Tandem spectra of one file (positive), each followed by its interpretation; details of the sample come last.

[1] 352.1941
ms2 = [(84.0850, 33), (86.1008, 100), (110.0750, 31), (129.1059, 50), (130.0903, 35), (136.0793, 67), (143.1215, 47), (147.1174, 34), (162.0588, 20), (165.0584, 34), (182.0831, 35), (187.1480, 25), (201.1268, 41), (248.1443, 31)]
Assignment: No confident formula. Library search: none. Elutes at 174 s.

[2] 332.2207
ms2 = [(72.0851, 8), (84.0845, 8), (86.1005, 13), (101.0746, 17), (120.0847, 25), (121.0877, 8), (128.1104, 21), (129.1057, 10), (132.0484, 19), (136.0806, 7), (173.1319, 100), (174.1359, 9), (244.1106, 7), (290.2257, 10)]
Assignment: C15H30N3O5+; most likely C15H29N3O5 as [M+H]+. No structure assigned. Some main peaks are unassigned, so the spectrum may be mixed. Elutes at 175 s.

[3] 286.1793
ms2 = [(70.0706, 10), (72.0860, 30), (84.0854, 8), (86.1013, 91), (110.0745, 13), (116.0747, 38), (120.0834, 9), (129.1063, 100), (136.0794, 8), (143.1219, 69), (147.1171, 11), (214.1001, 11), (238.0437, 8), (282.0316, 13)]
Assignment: C13H24N3O4+; most likely C13H23N3O4 as [M+H]+. No structure assigned. Some main peaks are unassigned, so the spectrum may be mixed. Elutes at 175 s.

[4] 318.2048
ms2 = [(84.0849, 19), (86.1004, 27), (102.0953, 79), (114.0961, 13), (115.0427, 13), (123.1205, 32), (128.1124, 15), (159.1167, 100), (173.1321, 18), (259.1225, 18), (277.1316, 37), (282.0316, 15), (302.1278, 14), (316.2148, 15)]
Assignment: Ion formula C14H28N3O5+; adduct and structure open. A better scan would help confirm this. Some main peaks are unassigned, so the spectrum may be mixed. Elutes at 177 s.

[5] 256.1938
ms2 = [(94.0700, 3), (96.0846, 4), (107.0891, 3), (108.0849, 5), (110.1007, 3), (124.1151, 3), (132.0480, 3), (192.1786, 3), (220.1730, 45), (221.1767, 5), (234.9559, 3), (238.1833, 71, "C14H24NO2+ loss of H2O"), (239.1861, 9), (256.1941, 100, "precursor")]
Assignment: C14H26NO3+; most likely C14H25NO3 as [M+H]+. No structure assigned. A better scan would help confirm this. Elutes at 178 s.

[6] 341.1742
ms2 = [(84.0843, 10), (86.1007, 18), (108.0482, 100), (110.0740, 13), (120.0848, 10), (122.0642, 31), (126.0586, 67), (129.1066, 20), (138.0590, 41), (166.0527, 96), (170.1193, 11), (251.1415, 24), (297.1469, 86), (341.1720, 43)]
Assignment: Reads as metal adduct ion. Elutes at 178 s.

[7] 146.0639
ms2 = [(77.0436, 4), (91.0584, 16, "C4H11S+ loss of C2HNO"), (95.0524, 5), (101.0435, 3), (105.0492, 7), (117.0609, 11), (118.0688, 6, "C5H12NS+ loss of CO"), (119.0532, 4), (128.0536, 100, "C6H10NS+ loss of H2O"), (129.0525, 30), (130.0459, 5), (130.0676, 4), (132.0495, 6, "C5H10NOS+ loss of CH2"), (146.0641, 37, "precursor")]
Assignment: C6H12NOS+; most likely C6H11NOS as [M+H]+. No structure assigned. A better scan would help confirm this. Elutes at 182 s.

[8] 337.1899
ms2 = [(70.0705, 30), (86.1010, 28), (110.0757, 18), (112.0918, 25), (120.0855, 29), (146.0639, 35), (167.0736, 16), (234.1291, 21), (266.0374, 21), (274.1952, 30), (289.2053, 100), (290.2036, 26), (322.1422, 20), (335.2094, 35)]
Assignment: Tentative composition C16H25N4O4+. A better scan would help confirm this. Some main peaks are unassigned, so the spectrum may be mixed. Elutes at 183 s.

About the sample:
Organism or sample type: Mus musculus
MS platform: impact
Study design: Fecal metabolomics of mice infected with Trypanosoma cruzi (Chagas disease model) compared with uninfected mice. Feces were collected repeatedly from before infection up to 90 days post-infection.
Health: Chagas disease (infected)
Time: day 17 post-infection
Extract: 50% methanol
Latitude and longitude as deposited: 32.84 N, 117.26 W
Material: feces
Treatment: Trypanosoma cruzi infection (CL+Luc)
Infection phase: post
Method: LC-MS C18 positive ESI, maXis Impact
